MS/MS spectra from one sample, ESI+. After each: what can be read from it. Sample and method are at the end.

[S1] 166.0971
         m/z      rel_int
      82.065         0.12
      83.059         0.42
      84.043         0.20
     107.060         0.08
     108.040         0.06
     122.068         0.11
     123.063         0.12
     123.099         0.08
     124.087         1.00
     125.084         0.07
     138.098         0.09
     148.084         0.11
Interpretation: Ion C8H12N3O+, likely [M+H]+ of C8H11N3O; structure open. A better scan would help confirm this. RT = 397 s.
Fragment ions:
82.065: C5H8N+ loss of C3H4N2O
83.059: C4H7N2+ loss of C4H5NO
84.043: C4H6NO+ loss of C4H6N2
107.060: C6H7N2+ loss of C2H5NO
124.087: C6H10N3+ loss of C2H2O

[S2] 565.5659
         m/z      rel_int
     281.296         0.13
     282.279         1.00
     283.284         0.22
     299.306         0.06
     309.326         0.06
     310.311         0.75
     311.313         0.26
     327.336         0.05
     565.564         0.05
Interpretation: [M+H]+ of C36H72N2O2; probably N-[2-(hexadecanoylamino)ethyl]octadecanamide, CCCCCCCCCCCCCCCCCC(=O)NCCNC(=O)CCCCCCCCCCCCCCC or a near isomer. RT = 400 s.
Possible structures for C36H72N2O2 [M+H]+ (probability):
N-[2-(hexadecanoylamino)ethyl]octadecanamide, CCCCCCCCCCCCCCCCCC(=O)NCCNC(=O)CCCCCCCCCCCCCCC (72%)
other (28%)
Fragment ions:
281.296: C18H37N2+
282.279: C18H36NO+
299.306: C18H39N2O+
309.326: C20H41N2+
310.311: C20H40NO+
327.336: C20H43N2O+
565.564: precursor

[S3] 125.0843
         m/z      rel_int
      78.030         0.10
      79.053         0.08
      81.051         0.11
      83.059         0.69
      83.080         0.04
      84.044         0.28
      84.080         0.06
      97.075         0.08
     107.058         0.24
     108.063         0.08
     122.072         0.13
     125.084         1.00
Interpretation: Fragments with one fitting formula: 84.080 C5H10N+, 84.044 C4H6NO+. Possible markers: 84.044 (glutamate or glutamine fragment). RT = 410 s

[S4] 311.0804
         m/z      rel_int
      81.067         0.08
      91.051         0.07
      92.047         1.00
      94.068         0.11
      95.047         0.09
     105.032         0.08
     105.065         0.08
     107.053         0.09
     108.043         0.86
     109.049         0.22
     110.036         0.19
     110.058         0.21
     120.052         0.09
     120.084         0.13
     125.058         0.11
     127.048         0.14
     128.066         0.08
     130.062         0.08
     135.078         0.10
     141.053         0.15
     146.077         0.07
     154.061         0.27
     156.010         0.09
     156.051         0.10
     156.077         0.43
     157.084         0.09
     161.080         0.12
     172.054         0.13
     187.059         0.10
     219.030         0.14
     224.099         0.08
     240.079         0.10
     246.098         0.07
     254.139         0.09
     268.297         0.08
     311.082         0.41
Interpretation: Likely Sulfadimethoxine, COc1cc(NS(=O)(=O)c2ccc(N)cc2)nc(OC)n1 (C12H14N4O4S, [M+H]+). Class: Benzene and substituted derivatives. RT = 417 s.
Possible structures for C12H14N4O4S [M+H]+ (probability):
Sulfadimethoxine, COc1cc(NS(=O)(=O)c2ccc(N)cc2)nc(OC)n1 (76%)
Sulfadoxine, COc1ncnc(NS(=O)(=O)c2ccc(N)cc2)c1OC (12%)
sulphamoprine, COc1cc(OC)nc(NS(=O)(=O)c2ccc(N)cc2)n1 (7%)
other (5%)
Fragment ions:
91.051: C2H7N2O2+
92.047: C6H6N+ (piece *c1ccc(N)cc1)
105.032: C7H5O+
105.065: C3H9N2O2+
107.053: C4H11OS+
108.043: C6H6NO+
110.058: C6H8NO+
141.053: C7H9O3+
154.061: C6H8N3O2+ (piece *Nc1cc(OC)nc(OC)n1)
156.010: C6H6NO2S+ (piece *S(=O)(=O)c1ccc(N)cc1)
156.077: C6H10N3O2+ (piece *Nc1cc(OC)nc(OC)n1)
157.084: C8H13O3+
240.079: C10H14N3O2S+ loss of C2HNO2
311.082: precursor

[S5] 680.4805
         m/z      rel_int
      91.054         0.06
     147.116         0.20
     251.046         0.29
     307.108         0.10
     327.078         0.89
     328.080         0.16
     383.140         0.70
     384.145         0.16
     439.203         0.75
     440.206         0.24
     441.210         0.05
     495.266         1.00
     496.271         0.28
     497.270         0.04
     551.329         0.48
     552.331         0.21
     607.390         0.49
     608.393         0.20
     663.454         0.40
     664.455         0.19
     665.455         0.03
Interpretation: Likely Tris(2,4-di-tert-butylphenyl)phosphate, CC(C)(C)c1ccc(OP(=O)(Oc2ccc(C(C)(C)C)cc2C(C)(C)C)Oc2ccc(C(C)(C)C)cc2C(C)(C)C)c(C(C)(C)C)c1 (C42H63O4P, [M+NH4]+). Class: Organic phosphoric acids and derivatives. RT = 427 s.
Possible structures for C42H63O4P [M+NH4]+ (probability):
Tris(2,4-di-tert-butylphenyl)phosphate, CC(C)(C)c1ccc(OP(=O)(Oc2ccc(C(C)(C)C)cc2C(C)(C)C)Oc2ccc(C(C)(C)C)cc2C(C)(C)C)c(C(C)(C)C)c1 (71%)
other (29%)
Fragment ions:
91.054: C7H7+
147.116: C11H15+
383.140: C22H24O4P+
439.203: C26H32O4P+
495.266: C30H40O4P+
551.329: C34H48O4P+
607.390: C38H56O4P+ loss of C4H11N
663.454: C42H64O4P+ loss of NH3

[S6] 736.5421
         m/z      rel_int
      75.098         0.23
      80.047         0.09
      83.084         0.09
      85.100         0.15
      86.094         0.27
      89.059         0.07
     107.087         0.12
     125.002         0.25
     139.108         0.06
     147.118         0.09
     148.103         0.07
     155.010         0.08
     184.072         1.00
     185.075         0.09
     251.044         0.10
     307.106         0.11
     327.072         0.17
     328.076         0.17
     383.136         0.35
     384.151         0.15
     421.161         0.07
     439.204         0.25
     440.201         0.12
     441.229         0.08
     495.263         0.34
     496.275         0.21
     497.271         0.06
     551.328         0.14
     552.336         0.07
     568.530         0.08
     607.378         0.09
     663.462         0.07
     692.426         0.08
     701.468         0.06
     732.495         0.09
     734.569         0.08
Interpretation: Fragments with one fitting formula: 89.059 C4H9O2+, 86.094 C5H12N+, 85.100 C6H13+, 83.084 C6H11+. RT = 429 s

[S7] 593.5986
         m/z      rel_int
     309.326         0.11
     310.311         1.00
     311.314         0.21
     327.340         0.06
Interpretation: [M+H]+ of C38H76N2O2; probably CCCCCCCCCCCCCCCCCC(=O)NCCNC(=O)CCCCCCCCCCCCCCCCC or a near isomer. Class: Fatty Acyls. RT = 432 s.
Possible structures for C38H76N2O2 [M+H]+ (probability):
CCCCCCCCCCCCCCCCCC(=O)NCCNC(=O)CCCCCCCCCCCCCCCCC (75%)
other (25%)
Fragment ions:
309.326: C20H41N2+
310.311: C20H40NO+

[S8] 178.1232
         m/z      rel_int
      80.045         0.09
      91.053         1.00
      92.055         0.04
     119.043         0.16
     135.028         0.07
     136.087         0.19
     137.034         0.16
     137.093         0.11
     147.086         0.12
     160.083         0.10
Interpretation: Best ion formula, uncertain: C11H16NO+. Class: Benzene and substituted derivatives. RT = 436 s.
Fragment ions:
91.053: C7H7+ loss of C4H9NO

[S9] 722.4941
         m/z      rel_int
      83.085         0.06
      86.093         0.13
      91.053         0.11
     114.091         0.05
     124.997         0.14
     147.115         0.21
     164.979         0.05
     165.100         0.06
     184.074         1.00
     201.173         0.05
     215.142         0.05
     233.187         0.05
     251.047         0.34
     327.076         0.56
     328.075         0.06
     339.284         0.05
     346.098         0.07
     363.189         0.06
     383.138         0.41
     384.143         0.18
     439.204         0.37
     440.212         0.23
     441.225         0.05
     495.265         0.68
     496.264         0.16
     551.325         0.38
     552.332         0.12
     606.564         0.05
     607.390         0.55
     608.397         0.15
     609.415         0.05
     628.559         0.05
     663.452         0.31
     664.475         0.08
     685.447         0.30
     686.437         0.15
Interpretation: Probably PC 29:1;O2, C37H72NO10P, as [M+H]+. RT = 438 s.
Fragment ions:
83.085: C6H11+
91.053: C7H7+
114.091: C6H12NO+
147.115: C11H15+
215.142: C15H19O+
233.187: C16H25O+
439.204: C19H36O9P+
441.225: C19H38O9P+
495.265: C23H44O9P+
496.264: C22H43NO9P+
552.332: C26H51NO9P+
607.390: C31H60O9P+
609.415: C31H62O9P+
663.452: C35H68O9P+ loss of C2H5NO

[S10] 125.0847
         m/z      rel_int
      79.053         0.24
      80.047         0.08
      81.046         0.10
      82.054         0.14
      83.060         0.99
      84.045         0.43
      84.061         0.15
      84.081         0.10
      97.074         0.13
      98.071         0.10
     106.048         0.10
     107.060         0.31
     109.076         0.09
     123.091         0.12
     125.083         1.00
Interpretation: Fragments with one fitting formula: 84.081 C5H10N+, 84.045 C4H6NO+. Possible markers: 84.045 (glutamate or glutamine fragment). RT = 442 s

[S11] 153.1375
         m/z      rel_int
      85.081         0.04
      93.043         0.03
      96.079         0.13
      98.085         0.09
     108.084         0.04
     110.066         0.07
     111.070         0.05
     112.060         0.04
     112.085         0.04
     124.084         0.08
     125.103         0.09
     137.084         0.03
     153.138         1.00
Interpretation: Best ion formula, uncertain: C9H17N2+. RT = 449 s

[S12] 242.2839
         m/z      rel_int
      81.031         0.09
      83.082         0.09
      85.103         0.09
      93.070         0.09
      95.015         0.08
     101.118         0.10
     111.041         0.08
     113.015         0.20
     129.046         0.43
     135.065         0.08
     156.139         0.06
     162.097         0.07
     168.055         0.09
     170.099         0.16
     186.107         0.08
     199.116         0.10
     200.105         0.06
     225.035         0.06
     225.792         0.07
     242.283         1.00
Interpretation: Best ion formula, uncertain: C16H36N+. A better scan would help confirm this. RT = 449 s

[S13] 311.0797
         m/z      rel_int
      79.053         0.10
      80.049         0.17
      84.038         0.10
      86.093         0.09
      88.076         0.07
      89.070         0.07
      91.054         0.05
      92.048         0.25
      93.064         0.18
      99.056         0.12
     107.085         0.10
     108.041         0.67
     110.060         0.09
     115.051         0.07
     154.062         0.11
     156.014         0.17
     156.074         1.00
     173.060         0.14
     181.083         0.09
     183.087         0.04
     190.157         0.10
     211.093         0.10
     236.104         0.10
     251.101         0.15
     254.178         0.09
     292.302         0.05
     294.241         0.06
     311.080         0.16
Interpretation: Composition C12H15N4O4S+; not identified further. Class: Benzene and substituted derivatives. RT = 450 s.
Fragment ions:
79.053: C6H7+
80.049: C5H6N+
88.076: C4H10NO+
89.070: C3H9N2O+
91.054: C7H7+
92.048: C6H6N+
93.064: C2H9N2O2+
99.056: C4H7N2O+
107.085: C8H11+
110.060: C6H8NO+
115.051: C4H7N2O2+
183.087: C7H11N4O2+
251.101: C12H15N2O4+ loss of N2S
311.080: precursor

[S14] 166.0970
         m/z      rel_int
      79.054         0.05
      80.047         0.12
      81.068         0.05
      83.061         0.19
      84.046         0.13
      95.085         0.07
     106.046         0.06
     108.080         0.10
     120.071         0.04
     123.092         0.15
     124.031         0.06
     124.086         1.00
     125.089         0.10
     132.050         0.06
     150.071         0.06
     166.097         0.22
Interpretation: Best ion formula, uncertain: C8H12N3O+. RT = 464 s.
Fragment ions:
79.054: C6H7+ loss of C2H5N3O
81.068: C6H9+ loss of C2H3N3O
83.061: C4H7N2+ loss of C4H5NO
95.085: C7H11+ loss of CHN3O
108.080: C7H10N+ loss of CH2N2O
123.092: C7H11N2+ loss of HNCO
124.086: C6H10N3+ loss of C2H2O
166.097: precursor

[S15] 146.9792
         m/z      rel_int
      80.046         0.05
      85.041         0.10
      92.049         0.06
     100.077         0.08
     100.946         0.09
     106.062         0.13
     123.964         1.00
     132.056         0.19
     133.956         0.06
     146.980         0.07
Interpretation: Reads as inorganic or metal-containing ion. A better scan would help confirm this. RT = 468 s

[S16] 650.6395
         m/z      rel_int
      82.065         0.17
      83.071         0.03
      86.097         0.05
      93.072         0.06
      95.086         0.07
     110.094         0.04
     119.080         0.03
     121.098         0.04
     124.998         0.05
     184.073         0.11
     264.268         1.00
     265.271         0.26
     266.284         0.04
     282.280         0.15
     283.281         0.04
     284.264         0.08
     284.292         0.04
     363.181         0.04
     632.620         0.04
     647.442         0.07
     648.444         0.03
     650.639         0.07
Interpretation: A weak lead: Cer 42:1;O2, C42H83NO3, [M+H]+. RT = 472 s.
Fragment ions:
82.065: C5H8N+
86.097: C5H12N+
95.086: C7H11+
264.268: C18H34N+
266.284: C18H36N+
282.280: C18H36NO+
284.292: C18H38NO+
650.639: precursor

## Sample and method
Organism: Mus musculus
Mass spectrometer: maXis
Data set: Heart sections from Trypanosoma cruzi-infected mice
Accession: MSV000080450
